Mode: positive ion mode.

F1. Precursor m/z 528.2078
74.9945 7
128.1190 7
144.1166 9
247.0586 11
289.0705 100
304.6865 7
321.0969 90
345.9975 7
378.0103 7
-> C24H34NO12+; most likely C24H30O12 as [M+NH4]+. No structure assigned. It comes off at 2.0 min.
Fragment ions: 289.0705 C15H13O6+; 321.0969 C16H17O7+

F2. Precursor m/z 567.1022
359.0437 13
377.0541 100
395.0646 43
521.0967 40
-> Precursor loses CH2O2 to 521.0967. Ranked ion formulas (unconfirmed): C21H27O16S+ (score 0.72, explains 87%); C22H23N4O12S+ (score 0.13, explains 87%); C24H24ClN2O12+ (score 0.09, explains 87%). If C21H27O16S+: fragments: 521.0967 C20H25O14S+, 395.0646 C14H19O11S+, 377.0541 C14H17O10S+, 359.0437 C14H15O9S+. It comes off at 2.1 min.

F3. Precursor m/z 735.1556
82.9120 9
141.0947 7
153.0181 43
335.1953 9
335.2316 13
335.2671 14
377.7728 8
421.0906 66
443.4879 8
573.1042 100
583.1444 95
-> C36H31O17+; most likely C36H30O17 as [M+H]+. No structure assigned. Class: Flavonoids. It comes off at 2.0 min.
Fragment ions: 153.0181 C7H5O4+; 421.0906 C23H17O8+; 573.1042 C30H21O12+; 583.1444 C29H27O13+

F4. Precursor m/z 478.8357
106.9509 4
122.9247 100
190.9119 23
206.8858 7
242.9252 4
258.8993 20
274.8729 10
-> Reads as inorganic or metal-containing ion. It comes off at 1.8 min.

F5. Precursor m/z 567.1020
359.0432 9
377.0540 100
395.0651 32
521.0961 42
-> Precursor loses CH2O2 to 521.0961. Ranked ion formulas (unconfirmed): C21H29O14P2+ (score 0.29, explains 92%); C30H19N2O10+ (score 0.17, explains 88%). It comes off at 2.1 min.

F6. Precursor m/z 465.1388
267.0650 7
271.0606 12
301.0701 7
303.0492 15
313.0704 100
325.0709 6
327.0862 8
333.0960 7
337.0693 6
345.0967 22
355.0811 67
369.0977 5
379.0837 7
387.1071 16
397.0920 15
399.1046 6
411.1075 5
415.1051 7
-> C22H25O11+; most likely C22H24O11 as [M+H]+. No structure assigned. It comes off at 2.1 min.
Fragment ions: 267.0650 C16H11O4+; 271.0606 C15H11O5+; 301.0701 C16H13O6+; 303.0492 C15H11O7+; 313.0704 C17H13O6+; 327.0862 C18H15O6+; 333.0960 C17H17O7+; 337.0693 C19H13O6+; 345.0967 C18H17O7+; 355.0811 C19H15O7+; 369.0977 C20H17O7+ (C2H8O4 lost); 387.1071 C20H19O8+ (C2H6O3 lost); 397.0920 C21H17O8+ (CH8O3 lost); 411.1075 C22H19O8+ (3 H2O lost); 415.1051 C21H19O9+ (CH6O2 lost)

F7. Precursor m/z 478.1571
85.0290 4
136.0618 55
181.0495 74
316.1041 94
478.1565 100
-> Ion formula probably C19H28NO13+. May be an in-source fragment. It comes off at 1.9 min.
Fragment ions: 85.0290 C4H5O2+; 181.0495 C9H9O4+; 316.1041 C13H18NO8+; 478.1565 C19H28NO13+ (precursor)

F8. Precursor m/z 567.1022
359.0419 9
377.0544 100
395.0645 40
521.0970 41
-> Precursor loses CH2O2 to 521.0970. Ranked ion formulas (unconfirmed): C22H23N4O12S+ (score 0.18, explains 85%); C24H24ClN2O12+ (score 0.08, explains 85%). It comes off at 2.1 min.

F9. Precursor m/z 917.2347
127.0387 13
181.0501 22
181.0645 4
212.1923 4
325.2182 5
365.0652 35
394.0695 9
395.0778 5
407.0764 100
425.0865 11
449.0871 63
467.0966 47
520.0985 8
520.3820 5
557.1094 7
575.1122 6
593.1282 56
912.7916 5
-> C42H45O23+; most likely C42H44O23 as [M+H]+. No structure assigned. It comes off at 2.0 min.
Fragment ions: 127.0387 C6H7O3+; 181.0501 C9H9O4+; 181.0645 C13H9O+; 325.2182 C22H29O2+; 365.0652 C20H13O7+; 395.0778 C21H15O8+; 407.0764 C22H15O8+; 425.0865 C22H17O9+; 449.0871 C24H17O9+; 467.0966 C24H19O10+; 557.1094 C30H21O11+; 575.1122 C19H27O20+; 593.1282 C30H25O13+

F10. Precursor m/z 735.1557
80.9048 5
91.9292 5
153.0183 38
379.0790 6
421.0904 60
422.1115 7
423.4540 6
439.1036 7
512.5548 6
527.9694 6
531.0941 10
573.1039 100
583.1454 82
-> C36H31O17+; most likely C36H30O17 as [M+H]+. No structure assigned. Class: Flavonoids. It comes off at 2.0 min.
Fragment ions: 153.0183 C7H5O4+; 421.0904 C23H17O8+; 439.1036 C23H19O9+; 531.0941 C28H19O11+; 573.1039 C30H21O12+; 583.1454 C29H27O13+

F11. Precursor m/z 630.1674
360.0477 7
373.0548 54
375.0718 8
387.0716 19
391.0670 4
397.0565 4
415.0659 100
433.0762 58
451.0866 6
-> C26H32NO17+; most likely C26H28O17 as [M+NH4]+. No structure assigned. It comes off at 2.3 min.
Fragment ions: 373.0548 C18H13O9+; 375.0718 C18H15O9+; 387.0716 C19H15O9+; 391.0670 C18H15O10+; 433.0762 C20H17O11+; 451.0866 C20H19O12+

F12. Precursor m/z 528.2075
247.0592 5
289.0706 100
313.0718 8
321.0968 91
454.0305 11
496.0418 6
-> C24H34NO12+; most likely C24H30O12 as [M+NH4]+. No structure assigned. It comes off at 2.1 min.
Fragment ions: 247.0592 C13H11O5+; 289.0706 C15H13O6+; 321.0968 C16H17O7+

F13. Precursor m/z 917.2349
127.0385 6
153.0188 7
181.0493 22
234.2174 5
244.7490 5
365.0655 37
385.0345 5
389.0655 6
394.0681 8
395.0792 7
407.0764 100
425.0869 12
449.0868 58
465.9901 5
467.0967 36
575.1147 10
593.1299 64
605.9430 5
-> C42H45O23+; most likely C42H44O23 as [M+H]+. No structure assigned. It comes off at 2.0 min.
Fragment ions: 127.0385 C6H7O3+; 153.0188 C7H5O4+; 181.0493 C9H9O4+; 365.0655 C20H13O7+; 389.0655 C22H13O7+; 407.0764 C22H15O8+; 425.0869 C22H17O9+; 449.0868 C24H17O9+; 467.0967 C24H19O10+; 593.1299 C30H25O13+

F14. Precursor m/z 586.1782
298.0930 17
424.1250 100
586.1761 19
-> Precursor loses C6H10O5 to 424.1250. Ranked ion formulas (unconfirmed): C25H32NO15+ (score 0.42, explains 70%). It comes off at 2.0 min.

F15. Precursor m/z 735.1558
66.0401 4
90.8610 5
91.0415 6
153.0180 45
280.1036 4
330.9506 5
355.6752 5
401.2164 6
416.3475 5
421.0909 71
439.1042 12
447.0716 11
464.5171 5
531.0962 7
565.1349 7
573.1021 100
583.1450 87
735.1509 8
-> C36H31O17+; most likely C36H30O17 as [M+H]+. No structure assigned. Class: Flavonoids. It comes off at 2.0 min.
Fragment ions: 153.0180 C7H5O4+; 421.0909 C23H17O8+; 439.1042 C23H19O9+; 447.0716 C24H15O9+; 531.0962 C21H23O16+; 565.1349 C29H25O12+; 573.1021 C30H21O12+; 583.1450 C29H27O13+; 735.1509 C36H31O17+ (precursor)

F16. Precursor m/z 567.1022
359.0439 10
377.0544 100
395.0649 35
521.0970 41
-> Precursor loses CH2O2 to 521.0970. Ranked ion formulas (unconfirmed): C30H19N2O10+ (score 0.17, explains 78%). It comes off at 2.1 min.

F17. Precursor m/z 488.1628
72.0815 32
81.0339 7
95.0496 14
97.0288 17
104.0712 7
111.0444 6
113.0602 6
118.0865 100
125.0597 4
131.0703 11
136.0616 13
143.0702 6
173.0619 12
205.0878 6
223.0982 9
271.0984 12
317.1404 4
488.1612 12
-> By mass alone: 118.0865 C5H12NO2+, 113.0602 C6H9O2+, 111.0444 C6H7O2+, 104.0712 C4H10NO2+, 97.0288 C5H5O2+, 95.0496 C6H7O+, 81.0339 C5H5O+, 72.0815 C4H10N+. It comes off at 1.9 min.

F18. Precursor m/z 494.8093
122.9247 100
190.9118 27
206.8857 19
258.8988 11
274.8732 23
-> Reads as inorganic or metal-containing ion. It comes off at 1.8 min.

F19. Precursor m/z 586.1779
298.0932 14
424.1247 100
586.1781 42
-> Precursor loses C6H10O5 to 424.1247. Ranked ion formulas (unconfirmed): C25H32NO15+ (score 0.88, explains 88%). If C25H32NO15+: peaks explained: 424.1247 C19H22NO10+, 298.0932 C13H16NO7+. It comes off at 2.0 min.

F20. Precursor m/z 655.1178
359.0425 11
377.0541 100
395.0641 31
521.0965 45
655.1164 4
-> No annotation. It comes off at 2.1 min.

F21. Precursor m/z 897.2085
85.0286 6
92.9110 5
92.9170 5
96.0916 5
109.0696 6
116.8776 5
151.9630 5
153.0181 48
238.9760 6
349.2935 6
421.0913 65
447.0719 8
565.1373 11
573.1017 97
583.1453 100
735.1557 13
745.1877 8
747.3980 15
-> C42H41O22+; most likely C42H40O22 as [M+H]+. No structure assigned. Class: Flavonoids. It comes off at 2.0 min.
Fragment ions: 85.0286 C4H5O2+; 153.0181 C7H5O4+; 421.0913 C23H17O8+; 447.0719 C24H15O9+; 565.1373 C29H25O12+; 573.1017 C30H21O12+; 583.1453 C29H27O13+; 735.1557 C36H31O17+

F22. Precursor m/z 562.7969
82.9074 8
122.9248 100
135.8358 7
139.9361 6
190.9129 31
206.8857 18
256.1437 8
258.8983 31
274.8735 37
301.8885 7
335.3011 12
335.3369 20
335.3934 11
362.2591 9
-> Reads as inorganic or metal-containing ion. It comes off at 1.8 min.

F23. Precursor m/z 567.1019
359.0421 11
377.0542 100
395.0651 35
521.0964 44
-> Precursor loses CH2O2 to 521.0964. Ranked ion formulas (unconfirmed): C22H23N4O12S+ (score 0.20, explains 92%); C30H19N2O10+ (score 0.19, explains 88%). It comes off at 2.1 min.

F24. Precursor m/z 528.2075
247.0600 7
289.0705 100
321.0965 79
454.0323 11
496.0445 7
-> C24H34NO12+; most likely C24H30O12 as [M+NH4]+. No structure assigned. It comes off at 2.1 min.
Fragment ions: 247.0600 C13H11O5+; 289.0705 C15H13O6+; 321.0965 C16H17O7+

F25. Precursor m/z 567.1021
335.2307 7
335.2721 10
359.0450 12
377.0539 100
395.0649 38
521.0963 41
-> Precursor loses CH2O2 to 521.0963. Ranked ion formulas (unconfirmed): C22H23N4O12S+ (score 0.25, explains 66%); C27H25ClNaO10+ (score 0.12, explains 66%); C30H19N2O10+ (score 0.11, explains 66%). It comes off at 2.2 min.

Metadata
Organism: Malus domestica
Acquired on: Orbitrap Fusion
Material: leaf
Setting: botanical garden, adult live plants
Project: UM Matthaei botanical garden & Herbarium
